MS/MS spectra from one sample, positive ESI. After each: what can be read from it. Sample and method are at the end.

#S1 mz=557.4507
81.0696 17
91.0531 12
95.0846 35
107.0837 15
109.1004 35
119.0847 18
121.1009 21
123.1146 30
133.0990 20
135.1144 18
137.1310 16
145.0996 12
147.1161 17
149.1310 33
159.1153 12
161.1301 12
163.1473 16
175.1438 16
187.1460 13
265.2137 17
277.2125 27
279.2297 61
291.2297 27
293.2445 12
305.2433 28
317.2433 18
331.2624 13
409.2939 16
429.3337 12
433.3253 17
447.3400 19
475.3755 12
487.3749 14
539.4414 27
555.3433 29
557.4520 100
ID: Tentative composition C36H61O4+. Confidence 0.52. Retention 8.2 min.
Peaks:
- m/z 557.4520 precursor
- m/z 539.4414 C36H59O3+ (H2O lost)
- m/z 487.3749 C31H51O4+ (C5H10 lost)
- m/z 475.3755 C30H51O4+ (C6H10 lost)
- m/z 447.3400 C28H47O4+ (C8H14 lost)
- m/z 433.3253 C27H45O4+ (C9H16 lost)
- m/z 429.3337 C28H45O3+ (C8H16O lost)
- m/z 331.2624 C22H35O2+
- m/z 317.2433 C21H33O2+
- m/z 305.2433 C20H33O2+
- m/z 293.2445 C19H33O2+
- m/z 291.2297 C19H31O2+
- m/z 279.2297 C18H31O2+
- m/z 277.2125 C18H29O2+
- m/z 265.2137 C17H29O2+
- m/z 187.1460 C14H19+
- m/z 163.1473 C12H19+
- m/z 161.1301 C12H17+
- m/z 159.1153 C12H15+
- m/z 149.1310 C11H17+
- m/z 147.1161 C11H15+
- m/z 145.0996 C11H13+
- m/z 137.1310 C10H17+
- m/z 135.1144 C10H15+
- m/z 133.0990 C10H13+
- m/z 123.1146 C9H15+
- m/z 121.1009 C9H13+
- m/z 119.0847 C9H11+
- m/z 109.1004 C8H13+
- m/z 107.0837 C8H11+
- m/z 95.0846 C7H11+
- m/z 91.0531 C7H7+
- m/z 81.0696 C6H9+

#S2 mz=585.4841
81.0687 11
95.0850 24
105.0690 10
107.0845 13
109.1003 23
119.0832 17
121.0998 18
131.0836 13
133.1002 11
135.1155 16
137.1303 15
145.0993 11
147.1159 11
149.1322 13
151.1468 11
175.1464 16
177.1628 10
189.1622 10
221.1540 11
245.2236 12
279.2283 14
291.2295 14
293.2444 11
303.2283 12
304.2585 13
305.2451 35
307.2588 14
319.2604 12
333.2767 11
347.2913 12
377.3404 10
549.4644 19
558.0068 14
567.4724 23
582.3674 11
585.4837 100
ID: Tentative composition C38H65O4+. Confidence 0.79. Retention 8.5 min.
Peaks:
- m/z 585.4837 precursor
- m/z 567.4724 C38H63O3+ (H2O lost)
- m/z 549.4644 C38H61O2+ (2 H2O lost)
- m/z 377.3404 C25H45O2+
- m/z 347.2913 C23H39O2+
- m/z 333.2767 C22H37O2+
- m/z 319.2604 C21H35O2+
- m/z 307.2588 C20H35O2+
- m/z 305.2451 C20H33O2+
- m/z 303.2283 C20H31O2+
- m/z 293.2444 C19H33O2+
- m/z 291.2295 C19H31O2+
- m/z 279.2283 C18H31O2+
- m/z 245.2236 C18H29+
- m/z 189.1622 C14H21+
- m/z 177.1628 C13H21+
- m/z 175.1464 C13H19+
- m/z 151.1468 C11H19+
- m/z 149.1322 C11H17+
- m/z 147.1159 C11H15+
- m/z 145.0993 C11H13+
- m/z 137.1303 C10H17+
- m/z 135.1155 C10H15+
- m/z 133.1002 C10H13+
- m/z 131.0836 C10H11+
- m/z 121.0998 C9H13+
- m/z 119.0832 C9H11+
- m/z 109.1003 C8H13+
- m/z 107.0845 C8H11+
- m/z 105.0690 C8H9+
- m/z 95.0850 C7H11+
- m/z 81.0687 C6H9+

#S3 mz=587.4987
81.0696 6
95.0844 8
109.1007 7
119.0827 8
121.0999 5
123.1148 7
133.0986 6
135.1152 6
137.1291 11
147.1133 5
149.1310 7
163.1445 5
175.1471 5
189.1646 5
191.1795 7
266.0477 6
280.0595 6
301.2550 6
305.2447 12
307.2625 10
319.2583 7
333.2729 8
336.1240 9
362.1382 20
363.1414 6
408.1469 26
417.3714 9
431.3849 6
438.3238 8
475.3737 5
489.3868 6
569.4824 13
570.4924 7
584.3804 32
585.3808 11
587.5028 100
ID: Tentative composition C38H67O4+. Retention 8.8 min.

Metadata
Source given for the study: food metagenome
Acquired on: maXis
Study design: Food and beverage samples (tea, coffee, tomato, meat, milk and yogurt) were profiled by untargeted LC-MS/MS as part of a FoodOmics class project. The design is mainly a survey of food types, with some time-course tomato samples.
Run details: material: turkey; extract: ethanol; method: C18 reversed-phase UHPLC, maXis Impact, positive mode
Project: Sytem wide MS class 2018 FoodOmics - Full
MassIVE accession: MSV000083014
